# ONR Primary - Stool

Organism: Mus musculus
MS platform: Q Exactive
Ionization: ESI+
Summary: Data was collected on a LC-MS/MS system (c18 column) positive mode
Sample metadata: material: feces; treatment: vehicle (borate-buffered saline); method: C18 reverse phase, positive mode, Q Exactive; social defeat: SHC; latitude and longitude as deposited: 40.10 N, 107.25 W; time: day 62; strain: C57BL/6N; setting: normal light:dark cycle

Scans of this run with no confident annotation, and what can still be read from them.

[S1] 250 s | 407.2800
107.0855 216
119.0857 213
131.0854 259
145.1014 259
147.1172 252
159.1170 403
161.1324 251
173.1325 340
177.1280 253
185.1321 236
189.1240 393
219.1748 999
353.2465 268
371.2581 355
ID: C24H39O5+; most likely C24H38O5 as [M+H]+. No structure assigned. Likely class: Steroids and steroid derivatives. Estimated probability 0.80.
Fragment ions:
371.2581 C24H35O3+ (loss of 2 H2O)
353.2465 C24H33O2+ (loss of 3 H2O)
219.1748 C15H23O+ (loss of C9H16O4)
185.1321 C14H17+
177.1280 C12H17O+
173.1325 C13H17+
161.1324 C12H17+
159.1170 C12H15+
147.1172 C11H15+
145.1014 C11H13+
131.0854 C10H11+
119.0857 C9H11+
107.0855 C8H11+

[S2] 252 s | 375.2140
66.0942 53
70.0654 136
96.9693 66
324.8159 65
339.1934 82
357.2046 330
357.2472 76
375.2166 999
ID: Losses from the precursor: H2O to 357.2046, 2 H2O to 339.1934. Low-mass fragments fit 70.0654 C4H8N+. Formula: undetermined. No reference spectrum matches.

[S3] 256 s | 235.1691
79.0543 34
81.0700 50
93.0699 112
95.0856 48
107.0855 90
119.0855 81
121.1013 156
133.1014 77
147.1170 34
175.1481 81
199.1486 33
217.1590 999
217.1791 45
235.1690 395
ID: Tentatively Valerenic acid, CC(=CC1CCC(C)C2CCC(C)=C12)C(=O)O or a related isomer (C15H22O2, [M+H]+). Estimated probability 0.56.
Possible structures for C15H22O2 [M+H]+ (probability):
Valerenic acid, CC(=CC1CCC(C)C2CCC(C)=C12)C(=O)O (0.42)
something else (0.58)
Fragment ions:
235.1690 C15H23O2+ (precursor)
217.1590 C15H21O+ (loss of H2O)
175.1481 C13H19+ (loss of C2H4O2)
133.1014 C10H13+ (loss of C5H10O2)
121.1013 C9H13+ (loss of C6H10O2)
119.0855 C9H11+ (loss of C6H12O2)
107.0855 C8H11+ (loss of C7H12O2)
95.0856 C7H11+ (loss of C8H12O2)
93.0699 C7H9+ (loss of C8H14O2)
81.0700 C6H9+ (loss of C9H14O2)

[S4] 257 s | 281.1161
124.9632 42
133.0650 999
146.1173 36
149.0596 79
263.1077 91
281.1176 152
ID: Ion formula probably C18H17O3+. Estimated probability 0.61.
Possible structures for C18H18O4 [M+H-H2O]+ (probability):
Enterolactone, O=C1OCC(Cc2cccc(O)c2)C1Cc1cccc(O)c1 (0.27)
something else (0.73)
Fragment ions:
281.1176 C18H17O3+ (precursor)
263.1077 C18H15O2+ (loss of H2O)
149.0596 C9H9O2+ (loss of C9H8O)
133.0650 C9H9O+ (loss of C9H8O2)

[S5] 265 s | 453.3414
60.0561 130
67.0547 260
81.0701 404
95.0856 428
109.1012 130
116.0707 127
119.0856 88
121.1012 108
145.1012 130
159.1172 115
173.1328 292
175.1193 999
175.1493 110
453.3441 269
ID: Low-mass fragments fit 173.1328 C13H17+, 159.1172 C12H15+, 145.1012 C11H13+, 121.1012 C9H13+, 119.0856 C9H11+, 116.0707 C5H10NO2+, 109.1012 C8H13+, 95.0856 C7H11+, 81.0701 C6H9+, 67.0547 C5H7+. Formula: undetermined. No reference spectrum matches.

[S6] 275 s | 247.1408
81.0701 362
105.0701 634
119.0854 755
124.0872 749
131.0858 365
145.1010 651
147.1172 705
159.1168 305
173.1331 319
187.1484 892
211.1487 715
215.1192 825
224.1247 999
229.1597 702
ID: Low-mass fragments fit 173.1331 C13H17+, 147.1172 C11H15+, 124.0872 C6H10N3+, 119.0854 C9H11+, 105.0701 C8H9+, 81.0701 C6H9+. Formula: undetermined. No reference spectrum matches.

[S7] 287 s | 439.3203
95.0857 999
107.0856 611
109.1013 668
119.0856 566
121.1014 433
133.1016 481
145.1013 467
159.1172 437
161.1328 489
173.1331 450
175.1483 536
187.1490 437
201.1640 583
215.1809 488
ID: C27H44NaO3+; most likely C27H44O3 as [M+Na]+. No structure assigned. Estimated probability 0.71.
Possible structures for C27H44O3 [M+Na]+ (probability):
Calcitriol, C=C1C(=CC=C2CCCC3(C)C2CCC3C(C)CCCC(C)(C)O)CC(O)CC1O (0.34)
Secalciferol, C=C1CCC(O)CC1=CC=C1CCCC2(C)C1CCC2C(C)CCC(O)C(C)(C)O (0.16)
C=C1C(O)CC(=CC=C2CCCC3(C)C2CCC3C(C)CCCC(C)(C)O)CC1O (0.07)
Tacalcitol, C=C1C(=CC=C2CCCC3(C)C2CCC3C(C)CCC(O)C(C)C)CC(O)CC1O (0.04)
CC(C)C(=O)CC(O)C(C)C1CCC2C3CC=C4CC(O)CCC4(C)C3CCC12C (0.04)
something else (0.35)
Fragment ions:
201.1640 C15H21+
187.1490 C14H19+
175.1483 C13H19+
173.1331 C13H17+
161.1328 C12H17+
159.1172 C12H15+
145.1013 C11H13+
133.1016 C10H13+
121.1014 C9H13+
119.0856 C9H11+
109.1013 C8H13+
107.0856 C8H11+
95.0857 C7H11+

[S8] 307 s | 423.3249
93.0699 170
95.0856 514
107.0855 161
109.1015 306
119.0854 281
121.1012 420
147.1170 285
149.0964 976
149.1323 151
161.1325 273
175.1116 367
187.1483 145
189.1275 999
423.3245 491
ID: Ion formula probably C29H43O2+. Estimated probability 0.84.
Fragment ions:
423.3245 C29H43O2+ (precursor)
189.1275 C13H17O+
187.1483 C14H19+
175.1116 C12H15O+
161.1325 C12H17+
149.1323 C11H17+
149.0964 C10H13O+
147.1170 C11H15+
121.1012 C9H13+
119.0854 C9H11+
109.1015 C8H13+
107.0855 C8H11+
95.0856 C7H11+
93.0699 C7H9+

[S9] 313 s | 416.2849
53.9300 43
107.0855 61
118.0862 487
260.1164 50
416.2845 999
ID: Ion formula probably C24H40NaO4+. The selected precursor is its M+1 isotope peak.

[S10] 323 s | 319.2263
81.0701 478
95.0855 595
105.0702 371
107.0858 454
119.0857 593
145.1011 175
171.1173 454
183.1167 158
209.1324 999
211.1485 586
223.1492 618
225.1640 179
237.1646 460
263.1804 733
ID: C20H31O3+; most likely C20H30O3 as [M+H]+. No structure assigned. Estimated probability 0.85.
Possible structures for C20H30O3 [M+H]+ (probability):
Oxymesterone, CC12CCC(=O)C(O)=C1CCC1C2CCC2(C)C1CCC2(C)O (0.30)
CC1=CC(=O)C(=O)C(C)CC(CO)C(C)CC2C=C(C)C2CC1 (0.09)
something else (0.61)
Fragment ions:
237.1646 C18H21+ (loss of C2H10O3)
225.1640 C17H21+ (loss of C3H10O3)
223.1492 C17H19+ (loss of C3H12O3)
171.1173 C13H15+ (loss of C7H16O3)
145.1011 C11H13+ (loss of C9H18O3)
119.0857 C9H11+
107.0858 C8H11+
105.0702 C8H9+
95.0855 C7H11+
81.0701 C6H9+

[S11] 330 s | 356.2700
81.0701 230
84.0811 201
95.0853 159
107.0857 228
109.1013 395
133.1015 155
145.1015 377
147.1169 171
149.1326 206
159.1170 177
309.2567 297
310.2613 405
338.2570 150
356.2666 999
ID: Low-mass fragments fit 159.1170 C12H15+, 149.1326 C11H17+, 147.1169 C11H15+, 145.1015 C11H13+, 133.1015 C10H13+, 109.1013 C8H13+, 107.0857 C8H11+, 95.0853 C7H11+, 84.0811 C5H10N+, 81.0701 C6H9+. Formula: undetermined. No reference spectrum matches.

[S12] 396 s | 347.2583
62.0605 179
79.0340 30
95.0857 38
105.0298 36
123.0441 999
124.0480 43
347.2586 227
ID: Ion formula probably C22H35O3+. Estimated probability 0.73.
Fragment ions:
347.2586 C22H35O3+ (precursor)
123.0441 C7H7O2+

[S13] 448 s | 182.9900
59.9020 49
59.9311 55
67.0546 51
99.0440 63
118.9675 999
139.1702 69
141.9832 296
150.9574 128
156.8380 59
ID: Reads as inorganic or metal-containing ion. Estimated probability 0.80.

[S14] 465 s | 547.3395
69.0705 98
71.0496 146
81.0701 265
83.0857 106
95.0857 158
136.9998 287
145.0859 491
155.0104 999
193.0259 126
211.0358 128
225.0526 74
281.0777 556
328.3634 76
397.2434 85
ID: C28H52O8P+; most likely C28H51O8P as [M+H]+. No structure assigned. Likely class: Glycerophospholipids. Estimated probability 0.82.
Fragment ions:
281.0777 C10H18O7P+
225.0526 C7H14O6P+
211.0358 C6H12O6P+
193.0259 C6H10O5P+
155.0104 C3H8O5P+
145.0859 C7H13O3+
136.9998 C3H6O4P+
95.0857 C7H11+
83.0857 C6H11+
81.0701 C6H9+
71.0496 C4H7O+
69.0705 C5H9+

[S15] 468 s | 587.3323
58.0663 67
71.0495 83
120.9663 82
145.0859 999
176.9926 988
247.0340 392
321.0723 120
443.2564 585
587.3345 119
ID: Ion formula probably C28H53NaO9P+.
Fragment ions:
587.3345 C28H53NaO9P+ (precursor)
443.2564 C23H40O6P+ (loss of C5H13NaO3)
321.0723 C10H19NaO8P+
247.0340 C7H13NaO6P+
176.9926 C3H7NaO5P+
145.0859 C7H13O3+
71.0495 C4H7O+
